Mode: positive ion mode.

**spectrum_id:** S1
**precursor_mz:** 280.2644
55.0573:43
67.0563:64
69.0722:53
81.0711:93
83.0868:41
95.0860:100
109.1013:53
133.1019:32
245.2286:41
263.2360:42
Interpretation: Composition C18H34NO+; not identified further. Estimated probability 1.00. RT = 6.6 min.
Peak formulas, by exact mass: 81.0711 = C6H9+; 83.0868 = C6H11+; 95.0860 = C7H11+; 109.1013 = C8H13+; 133.1019 = C10H13+; 245.2286 = C18H29+; 263.2360 = C18H31O+

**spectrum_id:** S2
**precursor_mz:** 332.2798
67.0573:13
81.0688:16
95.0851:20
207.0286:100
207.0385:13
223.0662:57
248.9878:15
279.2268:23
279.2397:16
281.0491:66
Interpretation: Best ion formula, uncertain: C18H38NO4+. This scan alone may not settle the call. Some main peaks are unassigned, so the spectrum may be mixed. RT = 6.7 min

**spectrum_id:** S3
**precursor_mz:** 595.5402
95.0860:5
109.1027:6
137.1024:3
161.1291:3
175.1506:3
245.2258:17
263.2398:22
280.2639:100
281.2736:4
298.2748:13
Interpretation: Best ion formula, uncertain: C36H71N2O4+. Estimated probability 0.65. RT = 6.7 min.
Peak formulas, by exact mass: 95.0860 = C7H11+; 109.1027 = C8H13+; 245.2258 = C18H29+; 263.2398 = C18H31O+; 280.2639 = C18H34NO+; 298.2748 = C18H36NO2+

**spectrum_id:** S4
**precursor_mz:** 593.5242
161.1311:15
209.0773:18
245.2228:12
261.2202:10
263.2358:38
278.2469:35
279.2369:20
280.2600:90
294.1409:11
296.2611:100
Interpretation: No confident match or formula. RT = 6.7 min

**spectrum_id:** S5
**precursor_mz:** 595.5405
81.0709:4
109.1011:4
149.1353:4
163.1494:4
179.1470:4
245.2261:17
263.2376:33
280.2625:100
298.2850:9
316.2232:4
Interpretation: Best ion formula, uncertain: C36H71N2O4+. Estimated probability 0.65. RT = 6.7 min.
Peak formulas, by exact mass: 163.1494 = C12H19+; 245.2261 = C18H29+; 263.2376 = C18H31O+; 280.2625 = C18H34NO+

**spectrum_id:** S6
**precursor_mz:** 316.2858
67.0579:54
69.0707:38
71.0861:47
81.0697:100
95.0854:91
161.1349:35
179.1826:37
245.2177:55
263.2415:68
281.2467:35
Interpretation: Best ion formula, uncertain: C18H38NO3+. RT = 6.7 min

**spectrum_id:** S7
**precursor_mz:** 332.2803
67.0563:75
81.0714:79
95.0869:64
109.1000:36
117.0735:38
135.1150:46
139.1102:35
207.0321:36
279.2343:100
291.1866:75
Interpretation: Best ion formula, uncertain: C18H38NO4+. This scan alone may not settle the call. Some main peaks are unassigned, so the spectrum may be mixed. RT = 6.7 min

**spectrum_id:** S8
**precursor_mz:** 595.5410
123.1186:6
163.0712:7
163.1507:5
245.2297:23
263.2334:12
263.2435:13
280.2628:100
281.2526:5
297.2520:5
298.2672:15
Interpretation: Best ion formula, uncertain: C36H71N2O4+. Estimated probability 0.65. RT = 6.7 min.
Peak formulas, by exact mass: 123.1186 = C9H15+; 163.0712 = C5H11N2O4+; 263.2334 = C13H31N2O3+; 280.2628 = C18H34NO+; 297.2520 = C17H33N2O2+

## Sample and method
Source given for the study: unidentified soil organisms
Instrument: TripleTOF 5600
Sample: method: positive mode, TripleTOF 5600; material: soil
Dataset: Nitrogen deposition soil samples
Keywords: untargeted soil metabolomics
MassIVE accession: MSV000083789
